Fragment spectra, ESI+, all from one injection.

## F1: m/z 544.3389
60.081:22[C3H10N+] 71.073:9 86.096:67[C5H12N+] 104.107:92[C5H14NO+] 125.000:27 146.982:27[C2H5NaO4P+] 184.073:100 339.287:10[C19H40NaO3+] 485.261:26 544.336:58[C26H52NNaO7P+ precursor]
Assignment: Tentative composition C26H52NNaO7P+. RT = 460 s

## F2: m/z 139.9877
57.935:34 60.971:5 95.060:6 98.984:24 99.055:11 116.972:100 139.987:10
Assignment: Reads as inorganic or metal-containing ion. This scan alone may not settle the call. RT = 447 s

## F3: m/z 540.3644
60.081:18[C3H10N+] 71.073:6 86.096:50[C5H12N+] 98.984:3 104.107:100[C5H14NO+] 125.000:26[C2H6O4P+] 184.073:61[C5H15NO4P+] 522.354:4 540.365:27[C26H55NO8P+ precursor]
Assignment: Likely formula C26H54NO8P ([M+H]+, ion C26H55NO8P+). Likely class: Glycerophospholipids. RT = 462 s

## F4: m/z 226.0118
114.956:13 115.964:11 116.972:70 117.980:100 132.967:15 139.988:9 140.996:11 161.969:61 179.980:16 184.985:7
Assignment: Reads as inorganic or metal-containing ion. RT = 460 s

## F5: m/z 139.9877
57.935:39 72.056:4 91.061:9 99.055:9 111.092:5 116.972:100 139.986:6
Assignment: Reads as inorganic or metal-containing ion. This scan alone may not settle the call. RT = 459 s

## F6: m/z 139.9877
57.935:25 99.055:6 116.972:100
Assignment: Reads as inorganic or metal-containing ion. RT = 451 s

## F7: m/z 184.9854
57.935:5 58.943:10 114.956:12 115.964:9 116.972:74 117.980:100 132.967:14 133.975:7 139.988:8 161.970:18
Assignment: Reads as inorganic or metal-containing ion. RT = 459 s

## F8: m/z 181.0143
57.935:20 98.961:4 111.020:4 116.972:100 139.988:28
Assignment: Reads as inorganic or metal-containing ion. RT = 461 s

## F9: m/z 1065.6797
60.081:21[C3H10N+] 71.073:5 86.096:55[C5H12N+] 104.107:100[C5H14NO+] 125.000:23 184.073:82 421.362:5[C22H49N2O5+] 496.340:39 570.352:34 793.870:6
Assignment: Likely the lipid LPC 18:1 (C26H52NO7P, [2M+Na]+). This ion alone may not settle the call. RT = 458 s

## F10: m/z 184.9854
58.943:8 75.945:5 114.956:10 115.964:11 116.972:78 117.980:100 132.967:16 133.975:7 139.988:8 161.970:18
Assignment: Reads as inorganic or metal-containing ion. RT = 450 s

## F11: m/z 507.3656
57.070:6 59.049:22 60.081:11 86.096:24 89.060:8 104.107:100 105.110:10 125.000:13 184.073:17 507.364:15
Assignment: Tentatively the lipid LPC O-18:2 (C26H52NO6P, [M+H]+). The selected precursor is its M+1 isotope peak. RT = 450 s

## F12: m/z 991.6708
60.081:7[C3H10N+] 71.073:3 86.096:36[C5H12N+] 98.984:2 104.107:4 125.000:23[C2H6O4P+] 184.073:100[C5H15NO4P+] 496.339:25[C24H51NO7P+]
Assignment: Tentative composition C48H101N2O14P2+. RT = 448 s

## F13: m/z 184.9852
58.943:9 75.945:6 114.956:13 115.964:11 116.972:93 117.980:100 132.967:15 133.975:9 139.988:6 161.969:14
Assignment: Reads as inorganic or metal-containing ion. RT = 454 s

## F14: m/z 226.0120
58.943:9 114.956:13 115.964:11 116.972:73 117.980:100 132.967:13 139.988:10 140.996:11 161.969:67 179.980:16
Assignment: Reads as inorganic or metal-containing ion. RT = 451 s

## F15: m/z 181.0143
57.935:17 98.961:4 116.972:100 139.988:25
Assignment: Reads as inorganic or metal-containing ion. RT = 452 s

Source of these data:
Organism: Mus musculus
MS platform: Q Exactive
Extract: 70% methanol
Genotype: wild type
Material: blood serum
Data set: BAAT knockout mouse metabolome
